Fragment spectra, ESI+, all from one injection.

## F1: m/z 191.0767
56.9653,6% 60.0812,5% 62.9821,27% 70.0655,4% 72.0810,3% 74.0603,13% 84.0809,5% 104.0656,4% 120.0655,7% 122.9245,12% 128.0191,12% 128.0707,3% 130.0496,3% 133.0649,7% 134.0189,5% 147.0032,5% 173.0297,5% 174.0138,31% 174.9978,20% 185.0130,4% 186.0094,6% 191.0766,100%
Small ions: 130.0496 C5H8NO3+, 120.0655 C4H10NO3+. It comes off at 0.3 min.

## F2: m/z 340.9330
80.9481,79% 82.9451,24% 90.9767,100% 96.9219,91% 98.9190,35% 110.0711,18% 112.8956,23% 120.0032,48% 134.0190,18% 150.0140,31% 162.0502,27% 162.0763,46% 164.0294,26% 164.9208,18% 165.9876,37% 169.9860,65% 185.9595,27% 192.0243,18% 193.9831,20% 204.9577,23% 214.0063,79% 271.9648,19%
Small ions: 110.0711 C5H8N3+. Possible markers: 110.0711 (histidine immonium). It comes off at 0.3 min.

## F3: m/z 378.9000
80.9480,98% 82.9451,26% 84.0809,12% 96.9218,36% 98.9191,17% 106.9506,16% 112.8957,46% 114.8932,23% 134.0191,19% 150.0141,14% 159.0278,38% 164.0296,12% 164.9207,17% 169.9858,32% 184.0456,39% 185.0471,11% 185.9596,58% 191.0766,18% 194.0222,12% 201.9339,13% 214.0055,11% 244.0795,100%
Small ions: 84.0809 C5H10N+. It comes off at 0.3 min.

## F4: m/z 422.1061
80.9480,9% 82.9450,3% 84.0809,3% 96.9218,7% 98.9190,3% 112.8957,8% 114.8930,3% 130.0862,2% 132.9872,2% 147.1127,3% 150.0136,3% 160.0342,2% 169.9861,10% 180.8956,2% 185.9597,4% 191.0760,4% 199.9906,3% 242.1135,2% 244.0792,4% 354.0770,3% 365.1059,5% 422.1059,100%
Small ions: 147.1127 C6H15N2O2+, 84.0809 C5H10N+. Possible markers: 84.0809 (lysine or pipecolate immonium). It comes off at 0.3 min.

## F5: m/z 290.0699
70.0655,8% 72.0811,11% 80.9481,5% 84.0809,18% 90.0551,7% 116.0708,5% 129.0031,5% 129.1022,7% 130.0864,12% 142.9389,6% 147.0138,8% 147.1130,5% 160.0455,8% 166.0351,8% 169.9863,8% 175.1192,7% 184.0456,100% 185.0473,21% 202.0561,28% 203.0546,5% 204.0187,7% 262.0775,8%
Small ions: 90.0551 C3H8NO2+, 84.0809 C5H10N+, 72.0811 C4H10N+, 70.0655 C4H8N+. Possible markers: 84.0809 (lysine or pipecolate immonium). It comes off at 0.3 min.

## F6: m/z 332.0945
70.0655,22%[C4H8N+] 72.0810,13%[C4H10N+] 84.0444,13%[C4H6NO+] 84.0810,20%[C5H10N+] 86.0964,14%[C5H12N+] 110.0713,10% 129.0657,8% 129.1023,18% 130.0864,15%[C6H12NO2+] 133.0609,21% 143.0313,12%[C4H8NaO4+ (C7H11NO5 lost)] 147.1129,27% 157.0979,8% 204.0180,18% 211.0574,8%[C8H12NaO5+ (C3H7NO4 lost)] 222.0289,12% 226.0677,8%[C8H13NNaO5+ (C3H6O4 lost)] 272.0736,15%[C9H15NNaO7+ (C2H4O2 lost)] 296.0725,14% 314.0839,100%[C11H17NNaO8+ (H2O lost)] 315.0869,16% 332.0948,88%[C11H19NNaO9+ precursor]
Tentatively CC(=O)NC1CC(O)(C(=O)O)OC(C(O)C(O)CO)C1O or a related isomer (C11H19NO9, [M+Na]+). It comes off at 0.3 min.
Chance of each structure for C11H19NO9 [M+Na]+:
N-acetylneuraminate, CC(=O)NC1C(O)CC(O)(C(=O)O)OC1C(O)C(O)CO (0.28)
CC(=O)NC(O)(CC(=O)C(=O)O)CC(O)C(O)C(O)CO (0.08)
CC(=O)N(O)C1C(O)CC(O)(C(=O)O)OC1CC(O)CO (0.07)
CC(=O)NC1CC(O)(C(=O)O)OC(C(O)C(O)CO)C1O (0.07)
not listed (0.50)

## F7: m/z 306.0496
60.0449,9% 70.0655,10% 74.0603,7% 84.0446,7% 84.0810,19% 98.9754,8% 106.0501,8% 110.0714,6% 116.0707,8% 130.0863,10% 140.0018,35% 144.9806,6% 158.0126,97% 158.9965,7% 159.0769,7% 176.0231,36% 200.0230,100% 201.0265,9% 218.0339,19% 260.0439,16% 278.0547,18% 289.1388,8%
Likely metal adduct ion. It comes off at 0.3 min.

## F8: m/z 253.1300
70.0655,19%[C4H8N+ (C7H9N3O3 lost)] 72.0811,16%[C4H10N+ (C7H7N3O3 lost)] 84.0445,9%[C4H6NO+ (C7H11N3O2 lost)] 84.0810,33%[C5H10N+ (C6H7N3O3 lost)] 86.0966,13%[C5H12N+ (C6H5N3O3 lost)] 101.0598,21%[C5H9O2+ (C6H8N4O lost)] 104.1070,18%[C5H14NO+ (C6H3N3O2 lost)] 110.0713,100%[C5H8N3+ (C6H9NO3 lost)] 116.0706,29%[C5H10NO2+ (C6H7N3O lost)] 118.0863,48%[C5H12NO2+ (C6H5N3O lost)] 129.1022,12%[C6H13N2O+ (C5H4N2O2 lost)] 130.0863,10%[C6H12NO2+ (C5H5N3O lost)] 137.0459,43%[C5H5N4O+ (C6H12O2 lost)] 156.0770,18%[C6H10N3O2+ (C5H7NO lost)] 175.1194,9% 181.9798,9% 194.1288,9%[C10H16N3O+ (CHNO2 lost)] 195.1125,12%[C10H15N2O2+ (CH2N2O lost)] 199.9899,10% 235.1189,63%[C11H15N4O2+ (H2O lost)] 236.1220,8% 253.1275,8%[C11H17N4O3+ precursor]
Tentatively Histidylproline, NC(Cc1c[nH]cn1)C(=O)N1CCCC1C(=O)O or a related isomer (C11H16N4O3, [M+H]+). It comes off at 0.3 min.
Chance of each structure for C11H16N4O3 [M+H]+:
Histidylproline, NC(Cc1c[nH]cn1)C(=O)N1CCCC1C(=O)O (0.58)
not listed (0.42)

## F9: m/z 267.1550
60.0449,14%[C2H6NO+] 84.0446,7%[C4H6NO+ (C6H17NO5 lost)] 84.0809,5%[C5H10N+ (C5H13NO6 lost)] 96.0444,5%[C5H6NO+ (C5H17NO5 lost)] 97.0283,4% 98.0602,7%[C5H8NO+ (C5H15NO5 lost)] 122.0713,10% 123.0748,5% 126.0550,35%[C6H8NO2+ (C4H15NO4 lost)] 127.0392,4%[C6H7O3+ (C4H16N2O3 lost)] 136.0618,10% 138.0550,44%[C7H8NO2+ (C3H15NO4 lost)] 139.0586,3% 144.0656,40%[C6H10NO3+ (C4H13NO3 lost)] 152.0568,5% 168.0657,20%[C8H10NO3+ (C2H13NO3 lost)] 186.0761,65%[C8H12NO4+ (C2H11NO2 lost)] 187.0797,6% 204.0868,100%[C8H14NO5+ (C2H9NO lost)] 205.0901,9% 222.0974,21%[C8H16NO6+ (C2H7N lost)]
[M+NH4]+ of C10H19NO6; best candidate, uncertain: CCOC1OC(CO)C(O)C(O)C1NC(C)=O. It comes off at 0.3 min.
Chance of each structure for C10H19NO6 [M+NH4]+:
CCOC1OC(CO)C(O)C(O)C1NC(C)=O (0.54)
not listed (0.46)

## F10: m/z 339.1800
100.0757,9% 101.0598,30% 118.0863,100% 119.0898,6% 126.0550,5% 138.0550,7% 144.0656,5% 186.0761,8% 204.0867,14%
Small ions: 144.0656 C6H10NO3+, 118.0863 C5H12NO2+. It comes off at 0.3 min.

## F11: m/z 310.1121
60.0449,36%[C2H6NO+] 72.0812,22%[C4H10N+] 84.0446,18%[C4H6NO+] 84.0810,34%[C5H10N+] 85.0287,17%[C4H5O2+] 112.0394,26%[C5H6NO2+ (C6H14O7 lost)] 121.0285,95%[C7H5O2+ (C4H15NO7 lost)] 126.0551,20%[C6H8NO2+ (C5H12O7 lost)] 130.0500,22%[C5H8NO3+ (C6H12O6 lost)] 151.0391,26%[C8H7O3+ (C3H13NO6 lost)] 154.0497,23%[C7H8NO3+ (C4H12O6 lost)] 167.0341,79%[C8H7O4+ (C3H13NO5 lost)] 172.0609,21%[C7H10NO4+ (C4H10O5 lost)] 178.0494,16%[C9H8NO3+ (C2H12O6 lost)] 179.0340,29%[C9H7O4+ (C2H13NO5 lost)] 196.0603,20%[C9H10NO4+ (C2H10O5 lost)] 197.0444,53%[C9H9O5+ (C2H11NO4 lost)] 214.0709,21%[C9H12NO5+ (C2H8O4 lost)] 232.0812,26%[C9H14NO6+ (C2H6O3 lost)] 256.0811,16%[C11H14NO6+ (3 H2O lost)] 274.0920,100%[C11H16NO7+ (2 H2O lost)] 292.1022,20%[C11H18NO8+ (H2O lost)]
[M+H]+ of C11H19NO9; best candidate, uncertain: N-acetylneuraminate, CC(=O)NC1C(O)CC(O)(C(=O)O)OC1C(O)C(O)CO. It comes off at 0.3 min.
Chance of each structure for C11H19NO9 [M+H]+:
N-acetylneuraminate, CC(=O)NC1C(O)CC(O)(C(=O)O)OC1C(O)C(O)CO (0.66)
Aceneuramic acid, CC(=O)NC(C(O)CC(=O)C(=O)O)C(O)C(O)C(O)CO (0.06)
not listed (0.28)

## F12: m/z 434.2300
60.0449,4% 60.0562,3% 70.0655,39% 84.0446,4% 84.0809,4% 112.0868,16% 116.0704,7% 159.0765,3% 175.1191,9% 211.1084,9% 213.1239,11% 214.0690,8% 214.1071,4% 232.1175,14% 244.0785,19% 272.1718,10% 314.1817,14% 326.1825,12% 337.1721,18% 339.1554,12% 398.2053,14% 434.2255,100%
Small ions: 159.0765 C6H11N2O3+, 116.0704 C5H10NO2+, 112.0868 C5H10N3+, 84.0809 C5H10N+, 84.0446 C4H6NO+, 70.0655 C4H8N+, 60.0449 C2H6NO+. Possible markers: 70.0655 (proline immonium). It comes off at 0.3 min.

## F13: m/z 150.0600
56.0500,86%[C3H6N+ (C2H6O2S lost)] 57.0533,3% 61.0111,30%[C2H5S+ (C3H7NO2 lost)] 74.0239,4%[C2H4NO2+ (C3H8S lost)] 74.0603,7%[C3H8NO+ (C2H4OS lost)] 87.0264,10%[C4H7S+ (CH5NO2 lost)] 102.0550,27%[C4H8NO2+ (CH4S lost)] 104.0528,100%[C4H10NS+ (CH2O2 lost)] 105.0565,5% 128.0192,4% 133.0317,66%[C5H9O2S+ (NH3 lost)] 134.0352,4% 150.0583,11%[C5H12NO2S+ precursor]
C5H12NO2S+; most likely C5H11NO2S as [M+H]+. No structure assigned. Class: Carboxylic acids and derivatives. It comes off at 0.3 min.
Chance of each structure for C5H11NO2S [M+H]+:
Methionine, CSCCC(N)C(=O)O (0.15)
not listed (0.85)

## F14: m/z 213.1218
70.0655,100%[C4H8N+ (C6H9NO3 lost)] 71.0688,5% 84.0810,4% 110.0714,9% 116.0706,27%[C5H10NO2+ (C5H7NO lost)] 213.1234,33%[C10H17N2O3+ precursor]
Tentatively Pro-Pro, O=C(O)C1CCCN1C(=O)C1CCCN1 or a related isomer (C10H16N2O3, [M+H]+). Class: Carboxylic acids and derivatives. It comes off at 0.3 min.
Chance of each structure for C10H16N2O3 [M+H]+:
Pro-Pro, O=C(O)C1CCCN1C(=O)C1CCCN1 (0.59)
not listed (0.41)

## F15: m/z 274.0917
60.0449,32%[C2H6NO+] 70.0655,85%[C4H8N+] 72.0811,58%[C4H10N+] 84.0445,40%[C4H6NO+ (C7H10O6 lost)] 84.0810,87%[C5H10N+ (C6H6O7 lost)] 86.0966,96%[C5H12N+ (C6H4O7 lost)] 102.0550,16%[C4H8NO2+ (C7H8O5 lost)] 110.0715,35% 116.0708,27%[C5H10NO2+ (C6H6O5 lost)] 121.0285,36%[C7H5O2+ (C4H11NO5 lost)] 125.0710,38% 127.0865,18% 129.1023,40% 130.0865,30%[C6H12NO2+ (C5H4O5 lost)] 137.0459,71% 138.0550,16%[C7H8NO2+ (C4H8O5 lost)] 139.0504,100% 141.0660,16% 147.1127,30% 175.1190,47% 187.1075,17% 197.0444,19%[C9H9O5+ (C2H7NO2 lost)]
Ion formula C11H16NO7+; adduct and structure open. This scan alone may not settle the call. It comes off at 0.3 min.
Chance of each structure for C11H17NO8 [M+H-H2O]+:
N-Fructosyl pyroglutamate, O=C(O)C1CCC(=O)N1CC1(O)OC(CO)C(O)C1O (0.11)
O=C(O)C1CCC(=O)N1CC1(O)OCC(O)C(O)C1O (0.06)
O=C(CN1C(=O)CCC1C(=O)O)C(O)C(O)C(O)CO (0.04)
not listed (0.79)

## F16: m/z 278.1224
56.0500,44%[C3H6N+] 70.0655,81%[C4H8N+] 72.0811,30%[C4H10N+] 74.0603,28%[C3H8NO+] 84.0445,67%[C4H6NO+ (C7H14O6 lost)] 84.0809,100%[C5H10N+ (C6H10O7 lost)] 85.0650,20%[C5H9O+ (C6H11NO6 lost)] 86.0966,27%[C5H12N+ (C6H8O7 lost)] 102.0551,33%[C4H8NO2+ (C7H12O5 lost)] 104.0528,85% 110.0713,47% 129.1019,26% 130.0499,81%[C5H8NO3+ (C6H12O4 lost)] 130.0862,31%[C6H12NO2+ (C5H8O5 lost)] 136.0757,32%[C8H10NO+ (C3H10O6 lost)] 148.0605,59%[C5H10NO4+ (C6H10O3 lost)] 149.0230,21%[C8H5O3+ (C3H15NO4 lost)] 163.0616,46% 191.0451,88% 214.1080,32%[C10H16NO4+ (CH2O2 + H2O lost)] 232.1181,52%[C10H18NO5+ (CH2O2 lost)] 278.1229,98%[C11H20NO7+ precursor]
Best ion formula, uncertain: C11H20NO7+. This scan alone may not settle the call. It comes off at 0.4 min.

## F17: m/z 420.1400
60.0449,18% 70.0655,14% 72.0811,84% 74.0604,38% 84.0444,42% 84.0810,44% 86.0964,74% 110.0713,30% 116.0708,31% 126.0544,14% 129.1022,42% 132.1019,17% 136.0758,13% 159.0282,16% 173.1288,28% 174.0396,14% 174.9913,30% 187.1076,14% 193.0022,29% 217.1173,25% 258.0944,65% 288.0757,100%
Tentative formulas, best first: C19H22N3O8+ (score 0.56, explains 91%). Top candidate: [M+H]+ of C19H21N3O8. Assuming C19H22N3O8+: main product ions: 288.0757 C17H10N3O2+, 217.1173 C9H17N2O4+, 187.1076 C8H15N2O3+, 174.0396 C6H8NO5+, 159.0282 C6H7O5+, 136.0758 C8H10NO+, 132.1019 C6H14NO2+, 129.1022 C6H13N2O+, 126.0544 C6H8NO2+, 116.0708 C5H10NO2+, 110.0713 C5H8N3+, 86.0964 C5H12N+, 84.0810 C5H10N+, 84.0444 C4H6NO+, 74.0604 C3H8NO+, 72.0811 C4H10N+, 70.0655 C4H8N+, 60.0449 C2H6NO+. It comes off at 0.4 min.

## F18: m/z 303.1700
70.0655,30%[C4H8N+] 72.0811,81%[C4H10N+] 84.0447,27%[C4H6NO+] 84.0810,29%[C5H10N+] 86.0966,100%[C5H12N+] 87.0554,13%[C3H7N2O+] 102.0551,15%[C4H8NO2+] 110.0713,59% 116.0706,78%[C5H10NO2+ (C12H13NO lost)] 118.0864,12%[C5H12NO2+ (C12H11NO lost)] 129.1024,31%[C6H13N2O+ (C11H10O2 lost)] 130.0865,14%[C6H12NO2+ (C11H11NO lost)] 133.0610,51%[C4H9N2O3+ (C13H14 lost)] 141.0659,25%[C6H9N2O2+ (C11H14O lost)] 143.1180,46%[C7H15N2O+ (C10H8O2 lost)] 147.1126,13%[C6H15N2O2+ (C11H8O lost)] 158.0928,23% 159.0767,37%[C6H11N2O3+ (C11H12 lost)] 186.0876,18% 186.1235,12% 187.0722,15% 187.1076,33%[C8H15N2O3+ (C9H8 lost)]
Best ion formula, uncertain: C17H23N2O3+. The call may need more than this one scan. It comes off at 0.4 min.

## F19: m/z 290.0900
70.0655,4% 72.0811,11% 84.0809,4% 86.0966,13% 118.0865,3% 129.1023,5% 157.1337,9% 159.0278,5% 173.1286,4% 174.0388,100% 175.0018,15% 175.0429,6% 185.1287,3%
Small ions: 86.0966 C5H12N+, 72.0811 C4H10N+. It comes off at 0.4 min.

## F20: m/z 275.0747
72.0811,8%[C4H10N+] 84.0811,4% 86.0966,15% 118.0863,4% 131.0816,9% 143.1179,17% 159.0279,100%[C5H4N4NaO+ (C5H8O3 lost)] 159.0766,7%[C6H11N2O3+ (C4HN2NaO lost)] 160.0320,5% 171.1128,4% 173.1286,3%
[M+Na]+ of C10H12N4O4, probably Deoxyinosine, O=c1[nH]cnc2c1ncn2C1CC(O)C(CO)O1. It comes off at 0.4 min.
Chance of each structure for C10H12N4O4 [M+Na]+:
Deoxyinosine, O=c1[nH]cnc2c1ncn2C1CC(O)C(CO)O1 (0.74)
not listed (0.26)

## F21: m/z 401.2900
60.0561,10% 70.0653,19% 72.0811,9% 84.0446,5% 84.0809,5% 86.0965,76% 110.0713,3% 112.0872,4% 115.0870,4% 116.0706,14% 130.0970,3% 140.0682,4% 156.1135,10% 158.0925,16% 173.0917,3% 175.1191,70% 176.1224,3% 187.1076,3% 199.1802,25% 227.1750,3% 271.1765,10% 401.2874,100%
Tentative formulas, best first: C23H37N4O2+ (score 0.55, explains 84%). Top candidate: [M+H]+ of C23H36N4O2. Assuming C23H37N4O2+: fragments: 227.1750 C12H23N2O2+, 199.1802 C11H23N2O+, 175.1191 C6H15N4O2+, 158.0925 C6H12N3O2+, 156.1135 C7H14N3O+, 116.0706 C5H10NO2+, 115.0870 C5H11N2O+, 112.0872 C5H10N3+, 110.0713 C5H8N3+, 86.0965 C5H12N+, 84.0809 C5H10N+, 84.0446 C4H6NO+, 72.0811 C4H10N+, 70.0653 C4H8N+. It comes off at 0.4 min.

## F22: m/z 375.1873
70.0655,21%[C4H8N+] 72.0811,100%[C4H10N+] 84.0445,52%[C4H6NO+] 84.0810,22%[C5H10N+] 86.0966,86%[C5H12N+] 102.0549,21%[C4H8NO2+] 115.0865,16%[C5H11N2O+] 116.0705,16%[C5H10NO2+] 118.0860,38%[C5H12NO2+] 129.0657,18%[C5H9N2O2+] 129.1020,15%[C6H13N2O+] 130.0497,34%[C5H8NO3+] 138.0548,23%[C7H8NO2+] 147.0766,39%[C5H11N2O3+] 183.1132,19%[C9H15N2O2+ (C6H12N2O5 lost)] 187.0707,13%[C7H11N2O4+ (C8H16N2O3 lost)] 201.1237,31%[C9H17N2O3+ (C6H10N2O4 lost)] 212.1032,16%[C9H14N3O3+ (C6H13NO4 lost)] 229.1188,14%[C10H17N2O4+ (C5H10N2O3 lost)] 240.0974,24%[C10H14N3O4+ (C5H13NO3 lost)] 241.0819,14%[C10H13N2O5+ (C5H14N2O2 lost)] 357.1760,19%[C15H25N4O6+ (H2O lost)]
Tentatively Leu-Asp-Gln, CC(C)CC(N)C(=O)NC(CC(=O)O)C(=O)NC(CCC(N)=O)C(=O)O or a related isomer (C15H26N4O7, [M+H]+). Class: Polypeptides. It comes off at 0.5 min.
Chance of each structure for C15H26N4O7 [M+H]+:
Leu-Asp-Gln, CC(C)CC(N)C(=O)NC(CC(=O)O)C(=O)NC(CCC(N)=O)C(=O)O (0.16)
not listed (0.84)

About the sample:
Species: Mus musculus
Instrument: Q Exactive
Preparation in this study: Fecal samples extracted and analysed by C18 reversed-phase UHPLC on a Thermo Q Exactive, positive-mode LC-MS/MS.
Run details: treatment: sleep disruption; method: C18 RP UHPLC, Q Exactive, positive mode; latitude and longitude as deposited: 42.06 N, 87.67 W; material: feces; strain: C57BL/6N; medium: high-fat diet; time: before sleep disruption
Dataset: ONR MouseStudy
Keywords: Sleep Disruption
MassIVE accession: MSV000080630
